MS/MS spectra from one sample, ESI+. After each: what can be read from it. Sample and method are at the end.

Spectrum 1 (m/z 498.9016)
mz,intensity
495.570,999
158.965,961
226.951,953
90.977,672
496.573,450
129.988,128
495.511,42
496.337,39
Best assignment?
Reads as inorganic or metal-containing ion. Confidence 0.80. It comes off at 11.2 min.

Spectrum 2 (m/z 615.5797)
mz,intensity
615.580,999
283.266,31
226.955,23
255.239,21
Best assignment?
Reads as inorganic or metal-containing ion. This scan alone may not settle the call. Confidence 0.78. It comes off at 11.8 min.

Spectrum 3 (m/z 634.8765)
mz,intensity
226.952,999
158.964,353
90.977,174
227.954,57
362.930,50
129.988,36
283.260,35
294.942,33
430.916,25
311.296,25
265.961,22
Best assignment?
Reads as inorganic or metal-containing ion. Confidence 0.80. It comes off at 11.5 min.

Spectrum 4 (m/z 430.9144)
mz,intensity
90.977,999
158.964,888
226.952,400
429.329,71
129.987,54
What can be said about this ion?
Reads as salt cluster ion (C6H6O12Na7+). Confidence 0.84. It comes off at 11.0 min.

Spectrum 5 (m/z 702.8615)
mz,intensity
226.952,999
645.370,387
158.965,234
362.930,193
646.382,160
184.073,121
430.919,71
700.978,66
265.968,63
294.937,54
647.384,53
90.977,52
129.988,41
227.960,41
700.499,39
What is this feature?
Reads as salt cluster ion (C7H14O21P2Na9+). This scan alone may not settle the call. Confidence 0.77. It comes off at 10.8 min.

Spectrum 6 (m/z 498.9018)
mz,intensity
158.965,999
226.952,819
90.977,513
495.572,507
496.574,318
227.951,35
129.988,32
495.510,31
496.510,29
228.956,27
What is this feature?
Reads as inorganic or metal-containing ion. Confidence 0.80. It comes off at 11.7 min.

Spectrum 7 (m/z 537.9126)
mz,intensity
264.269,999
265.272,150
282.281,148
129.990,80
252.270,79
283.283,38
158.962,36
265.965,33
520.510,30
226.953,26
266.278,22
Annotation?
Reads as inorganic or metal-containing ion. This scan alone may not settle the call. Confidence 0.78. It comes off at 10.8 min.

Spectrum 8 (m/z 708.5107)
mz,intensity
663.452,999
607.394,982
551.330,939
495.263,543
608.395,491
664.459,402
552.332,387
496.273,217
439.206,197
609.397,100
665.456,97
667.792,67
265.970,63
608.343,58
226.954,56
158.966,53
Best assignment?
Precursor loses C2H7N to 663.452. Ranked ion formulas (unconfirmed): C37H76NO7P2+ 0.25. It comes off at 11.3 min.

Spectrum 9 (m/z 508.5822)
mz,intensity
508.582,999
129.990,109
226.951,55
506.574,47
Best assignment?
Reads as inorganic or metal-containing ion. This scan alone may not settle the call. Confidence 0.78. It comes off at 11.5 min.

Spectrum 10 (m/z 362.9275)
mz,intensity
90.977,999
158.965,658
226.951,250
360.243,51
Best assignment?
Reads as inorganic or metal-containing ion. Confidence 0.80. It comes off at 11.2 min.

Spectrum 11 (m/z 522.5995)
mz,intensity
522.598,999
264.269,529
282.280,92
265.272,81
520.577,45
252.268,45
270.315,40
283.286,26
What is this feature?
Ion formula probably C36H76N+. This scan alone may not settle the call. It comes off at 10.9 min.

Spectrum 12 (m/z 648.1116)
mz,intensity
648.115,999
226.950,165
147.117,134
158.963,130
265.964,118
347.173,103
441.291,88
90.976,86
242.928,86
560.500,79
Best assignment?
Reads as inorganic or metal-containing ion. This scan alone may not settle the call. Confidence 0.78. It comes off at 11.0 min.

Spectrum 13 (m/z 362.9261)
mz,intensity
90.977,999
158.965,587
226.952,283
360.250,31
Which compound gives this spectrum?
Reads as inorganic or metal-containing ion. Confidence 0.80. It comes off at 11.8 min.

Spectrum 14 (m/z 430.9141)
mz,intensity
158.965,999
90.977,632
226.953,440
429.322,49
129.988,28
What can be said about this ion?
Reads as salt cluster ion (C6H6O12Na7+). Confidence 0.84. It comes off at 11.6 min.

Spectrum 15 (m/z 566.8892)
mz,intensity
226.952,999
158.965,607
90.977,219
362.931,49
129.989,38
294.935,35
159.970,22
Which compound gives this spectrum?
Reads as inorganic or metal-containing ion. Confidence 0.80. It comes off at 11.5 min.

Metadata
Organism or sample type: Mus musculus
Acquired on: impact
Study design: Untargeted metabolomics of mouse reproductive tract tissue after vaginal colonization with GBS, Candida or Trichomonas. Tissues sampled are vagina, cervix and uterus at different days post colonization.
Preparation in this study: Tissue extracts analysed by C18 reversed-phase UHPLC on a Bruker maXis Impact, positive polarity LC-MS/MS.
Method: C18 RP-UHPLC positive maXis Impact
Material: uterus
Repository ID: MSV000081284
